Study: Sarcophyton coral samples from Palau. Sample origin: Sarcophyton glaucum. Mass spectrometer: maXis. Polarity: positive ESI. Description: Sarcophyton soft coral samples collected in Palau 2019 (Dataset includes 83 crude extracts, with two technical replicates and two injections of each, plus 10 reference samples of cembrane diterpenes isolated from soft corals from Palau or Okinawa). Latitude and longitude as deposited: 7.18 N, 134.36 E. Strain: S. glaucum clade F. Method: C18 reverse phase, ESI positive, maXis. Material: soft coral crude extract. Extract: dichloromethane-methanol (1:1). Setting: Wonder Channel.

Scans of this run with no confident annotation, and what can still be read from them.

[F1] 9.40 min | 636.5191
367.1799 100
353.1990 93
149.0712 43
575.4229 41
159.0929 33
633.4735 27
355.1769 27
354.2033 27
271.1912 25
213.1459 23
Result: Unknown.

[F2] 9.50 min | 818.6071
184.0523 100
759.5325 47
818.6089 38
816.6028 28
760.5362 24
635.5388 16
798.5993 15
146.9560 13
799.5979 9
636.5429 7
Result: Losses from the precursor: HF to 798.5993, C3H9N to 759.5325.

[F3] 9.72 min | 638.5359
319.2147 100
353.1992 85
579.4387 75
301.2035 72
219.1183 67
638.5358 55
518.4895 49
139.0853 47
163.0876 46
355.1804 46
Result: Not annotated.

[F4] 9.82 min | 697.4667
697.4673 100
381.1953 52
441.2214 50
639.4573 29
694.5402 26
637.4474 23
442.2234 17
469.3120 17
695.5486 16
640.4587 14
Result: Best ion formula, uncertain: C40H66NaO8+. This scan alone may not settle the call.

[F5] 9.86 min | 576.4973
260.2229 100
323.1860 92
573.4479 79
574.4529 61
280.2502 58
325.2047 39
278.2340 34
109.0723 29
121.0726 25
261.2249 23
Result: No annotation.

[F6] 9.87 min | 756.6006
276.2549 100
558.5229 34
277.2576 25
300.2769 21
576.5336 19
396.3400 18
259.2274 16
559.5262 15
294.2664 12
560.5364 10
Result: Best ion formula, uncertain: C43H82NO9+. This scan alone may not settle the call.

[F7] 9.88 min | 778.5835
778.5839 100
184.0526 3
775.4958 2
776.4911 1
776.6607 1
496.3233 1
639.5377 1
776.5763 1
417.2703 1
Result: Best ion formula, uncertain: C43H81NNaO9+. Another ion of the same compound would help confirm this.

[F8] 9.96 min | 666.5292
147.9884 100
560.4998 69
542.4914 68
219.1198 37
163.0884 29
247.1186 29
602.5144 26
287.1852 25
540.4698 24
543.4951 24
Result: Best ion formula, uncertain: C39H72NO7+. Another ion of the same compound would help confirm this. Confidence 0.56.
Annotated peaks: 287.1852 = C15H27O5+; 542.4914 = C36H64NO2+ (C3H8O5 lost); 602.5144 = C38H68NO4+ (CH2O2 + H2O lost)

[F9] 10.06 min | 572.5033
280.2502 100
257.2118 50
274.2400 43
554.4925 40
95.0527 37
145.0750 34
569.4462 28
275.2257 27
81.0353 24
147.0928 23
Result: Losses from the precursor: H2O to 554.4925.

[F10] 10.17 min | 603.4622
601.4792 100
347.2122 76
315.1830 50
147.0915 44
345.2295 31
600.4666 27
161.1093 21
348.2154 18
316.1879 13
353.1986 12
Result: No annotation.

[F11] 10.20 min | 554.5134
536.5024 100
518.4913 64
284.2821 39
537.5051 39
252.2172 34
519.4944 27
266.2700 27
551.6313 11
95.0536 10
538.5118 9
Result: Losses from the precursor: H2O to 536.5024, 2 H2O to 518.4913.

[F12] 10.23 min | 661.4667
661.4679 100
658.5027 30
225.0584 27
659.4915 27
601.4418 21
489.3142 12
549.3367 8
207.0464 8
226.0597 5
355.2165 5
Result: Best ion formula, uncertain: C37H66NaO8+.

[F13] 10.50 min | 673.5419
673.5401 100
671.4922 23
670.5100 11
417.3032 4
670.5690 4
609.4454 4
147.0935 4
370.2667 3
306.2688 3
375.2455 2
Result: Best ion formula, uncertain: C42H73O6+. This scan alone may not settle the call.

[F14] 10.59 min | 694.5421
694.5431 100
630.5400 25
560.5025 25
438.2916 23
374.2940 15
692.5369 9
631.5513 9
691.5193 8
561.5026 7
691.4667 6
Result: Reads as inorganic or metal-containing ion. This scan alone may not settle the call. Confidence 0.75.

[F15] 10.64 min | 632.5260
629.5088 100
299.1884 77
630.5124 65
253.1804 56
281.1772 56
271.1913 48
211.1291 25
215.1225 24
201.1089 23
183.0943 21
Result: No confident match or formula.

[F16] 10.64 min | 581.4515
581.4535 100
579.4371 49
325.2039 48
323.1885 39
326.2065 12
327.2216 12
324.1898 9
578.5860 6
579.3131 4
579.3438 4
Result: Not annotated.

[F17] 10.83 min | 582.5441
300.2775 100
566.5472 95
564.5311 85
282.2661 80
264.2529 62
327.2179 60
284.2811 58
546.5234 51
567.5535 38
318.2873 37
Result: Best ion formula, uncertain: C36H72NO4+. This scan alone may not settle the call. Some main peaks are unassigned, so the spectrum may be mixed.

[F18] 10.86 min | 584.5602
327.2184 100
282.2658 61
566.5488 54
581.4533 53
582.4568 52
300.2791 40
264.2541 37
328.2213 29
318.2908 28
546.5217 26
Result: Losses from the precursor: H2O to 566.5488.

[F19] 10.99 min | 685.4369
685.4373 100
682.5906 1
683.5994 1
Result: Ion formula C42H63NaO4P+; adduct and structure open. Another ion of the same compound would help confirm this.

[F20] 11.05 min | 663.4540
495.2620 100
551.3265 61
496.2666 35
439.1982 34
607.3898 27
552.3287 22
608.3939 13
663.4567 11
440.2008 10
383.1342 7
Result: Ion formula C42H64O4P+; adduct and structure open. This scan alone may not settle the call.

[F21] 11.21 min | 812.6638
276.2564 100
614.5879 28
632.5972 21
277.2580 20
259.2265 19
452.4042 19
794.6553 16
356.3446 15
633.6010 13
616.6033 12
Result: Best ion formula, uncertain: C47H90NO9+.

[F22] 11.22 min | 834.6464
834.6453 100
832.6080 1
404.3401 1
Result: Best ion formula, uncertain: C47H89NNaO9+. Another ion of the same compound would help confirm this.

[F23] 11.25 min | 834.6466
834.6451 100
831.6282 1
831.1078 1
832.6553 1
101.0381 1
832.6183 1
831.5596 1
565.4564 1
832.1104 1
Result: Best ion formula, uncertain: C47H89NNaO9+. Another ion of the same compound would help confirm this.

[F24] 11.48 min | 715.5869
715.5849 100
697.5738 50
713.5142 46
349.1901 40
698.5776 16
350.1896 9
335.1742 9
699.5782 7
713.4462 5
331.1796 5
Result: Best ion formula, uncertain: C45H79O6+. This scan alone may not settle the call.

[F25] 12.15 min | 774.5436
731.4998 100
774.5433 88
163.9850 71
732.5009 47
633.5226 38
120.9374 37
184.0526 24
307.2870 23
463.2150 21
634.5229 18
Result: A weak lead: PE O-38:5, C43H78NO7P, [M+Na]+. Another ion of the same compound would help confirm this. Confidence 0.66.
Annotated peaks: 731.4998 = C41H73NaO7P+ (C2H5N lost); 774.5433 = precursor

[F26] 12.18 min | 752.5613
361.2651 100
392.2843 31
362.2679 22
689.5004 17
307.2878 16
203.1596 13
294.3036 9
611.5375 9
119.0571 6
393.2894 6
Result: A weak lead: PE O-38:5, C43H78NO7P, [M+H]+. This scan alone may not settle the call. Confidence 0.69.
Annotated peaks: 611.5375 = C41H71O3+ (C2H8NO4P lost)

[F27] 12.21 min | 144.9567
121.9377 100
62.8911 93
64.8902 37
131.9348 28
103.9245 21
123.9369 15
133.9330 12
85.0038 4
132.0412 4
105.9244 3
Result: Reads as inorganic or metal-containing ion. Confidence 0.80.

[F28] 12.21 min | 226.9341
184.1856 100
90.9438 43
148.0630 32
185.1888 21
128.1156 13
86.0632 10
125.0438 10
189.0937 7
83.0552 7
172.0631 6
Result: Reads as inorganic or metal-containing ion. This scan alone may not settle the call. Confidence 0.78.

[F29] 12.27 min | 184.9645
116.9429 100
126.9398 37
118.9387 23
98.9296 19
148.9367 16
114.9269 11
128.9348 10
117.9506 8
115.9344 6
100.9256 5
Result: Reads as inorganic or metal-containing ion. Confidence 0.80.

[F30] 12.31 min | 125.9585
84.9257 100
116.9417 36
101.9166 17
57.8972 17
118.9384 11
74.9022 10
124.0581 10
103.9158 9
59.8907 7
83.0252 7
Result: Reads as inorganic or metal-containing ion. Confidence 0.80.

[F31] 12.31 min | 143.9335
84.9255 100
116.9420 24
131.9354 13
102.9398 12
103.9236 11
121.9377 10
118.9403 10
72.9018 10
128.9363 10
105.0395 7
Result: Reads as inorganic or metal-containing ion. Confidence 0.80.

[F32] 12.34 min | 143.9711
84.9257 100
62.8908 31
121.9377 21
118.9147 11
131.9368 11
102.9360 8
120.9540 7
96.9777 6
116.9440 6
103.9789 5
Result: Reads as inorganic or metal-containing ion. Confidence 0.80.

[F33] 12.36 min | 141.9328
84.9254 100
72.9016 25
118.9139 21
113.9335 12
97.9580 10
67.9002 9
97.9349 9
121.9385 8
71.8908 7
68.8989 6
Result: Reads as inorganic or metal-containing ion. Confidence 0.80.

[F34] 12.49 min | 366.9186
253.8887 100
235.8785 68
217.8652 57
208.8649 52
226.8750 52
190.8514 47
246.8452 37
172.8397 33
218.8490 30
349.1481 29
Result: Reads as inorganic or metal-containing ion. Confidence 0.80.

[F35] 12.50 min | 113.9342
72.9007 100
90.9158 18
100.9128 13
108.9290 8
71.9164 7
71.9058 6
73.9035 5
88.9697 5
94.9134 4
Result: Reads as inorganic or metal-containing ion. Confidence 0.80.
